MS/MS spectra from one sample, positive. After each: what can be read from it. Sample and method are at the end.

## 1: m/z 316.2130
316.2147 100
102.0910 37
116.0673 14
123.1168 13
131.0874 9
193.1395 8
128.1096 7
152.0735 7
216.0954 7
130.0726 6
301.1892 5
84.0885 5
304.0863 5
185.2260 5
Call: Composition C16H30NO5+; not identified further. This scan alone may not settle the call. Observed at 2.3 min.

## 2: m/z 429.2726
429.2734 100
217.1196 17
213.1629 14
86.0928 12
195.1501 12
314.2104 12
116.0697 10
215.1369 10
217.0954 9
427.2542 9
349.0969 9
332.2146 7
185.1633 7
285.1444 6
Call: Tentative composition C20H37N4O6+. This scan alone may not settle the call. Observed at 2.3 min.
Annotated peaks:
116.0697 = C5H10NO2+
185.1633 = C10H21N2O+
195.1501 = C11H19N2O+
213.1629 = C16H21+
215.1369 = C10H19N2O3+
217.0954 = C12H13N2O2+
217.1196 = C9H17N2O4+
285.1444 = C13H21N2O5+
332.2146 = C15H30N3O5+ (C5H7NO lost)
429.2734 = precursor

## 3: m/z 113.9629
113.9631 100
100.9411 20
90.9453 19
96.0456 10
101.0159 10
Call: Likely iron adduct ion: FeC2H4NO+. This scan alone may not settle the call. Observed at 2.3 min.

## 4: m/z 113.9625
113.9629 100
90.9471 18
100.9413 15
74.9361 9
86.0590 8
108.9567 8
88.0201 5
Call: Reads as inorganic or metal-containing ion. This scan alone may not settle the call. Observed at 2.3 min.

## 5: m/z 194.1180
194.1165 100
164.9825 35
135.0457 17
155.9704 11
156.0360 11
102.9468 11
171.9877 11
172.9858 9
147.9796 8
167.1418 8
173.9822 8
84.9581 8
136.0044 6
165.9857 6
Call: Tentative composition C11H16NO2+. This scan alone may not settle the call. Observed at 2.3 min.

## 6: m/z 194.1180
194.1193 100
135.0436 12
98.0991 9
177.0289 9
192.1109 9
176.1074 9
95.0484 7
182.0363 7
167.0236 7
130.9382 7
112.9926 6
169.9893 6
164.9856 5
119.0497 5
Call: Tentative composition C11H16NO2+. Observed at 2.4 min.

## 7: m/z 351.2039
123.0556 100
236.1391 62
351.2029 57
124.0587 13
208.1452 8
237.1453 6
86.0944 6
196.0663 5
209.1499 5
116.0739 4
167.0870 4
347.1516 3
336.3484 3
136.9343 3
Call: Tentative composition C17H27N4O4+. Observed at 2.4 min.
Annotated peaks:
123.0556 = C6H7N2O+
208.1452 = C11H18N3O+
209.1499 = C8H21N2O4+
236.1391 = C12H18N3O2+
351.2029 = precursor

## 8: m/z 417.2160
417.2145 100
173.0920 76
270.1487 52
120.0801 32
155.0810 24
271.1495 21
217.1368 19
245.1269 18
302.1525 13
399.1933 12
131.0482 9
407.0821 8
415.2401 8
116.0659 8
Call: C21H29N4O5+; most likely C21H28N4O5 as [M+H]+. No structure assigned. This scan alone may not settle the call. Observed at 2.4 min.
Annotated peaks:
120.0801 = C8H10N+
131.0482 = C9H7O+
155.0810 = C7H11N2O2+
173.0920 = C7H13N2O3+
245.1269 = C14H17N2O2+
270.1487 = C17H20NO2+
417.2145 = precursor
Candidates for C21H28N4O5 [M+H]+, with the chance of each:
NC(Cc1ccccc1)C(=O)N1CCCC1C(=O)NCC(=O)N1CCCC1C(=O)O: 15%
O=C(O)CNC(=O)C1CCCN1C(=O)C(Cc1ccccc1)NC(=O)C1CCCN1: 7%
O=C(NC(Cc1ccccc1)C(=O)NCC(=O)N1CCCC1C(=O)O)C1CCCN1 (in silico): 4%
something else: 74%

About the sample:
Source: Mus musculus
Mass spectrometer: maXis
Preparation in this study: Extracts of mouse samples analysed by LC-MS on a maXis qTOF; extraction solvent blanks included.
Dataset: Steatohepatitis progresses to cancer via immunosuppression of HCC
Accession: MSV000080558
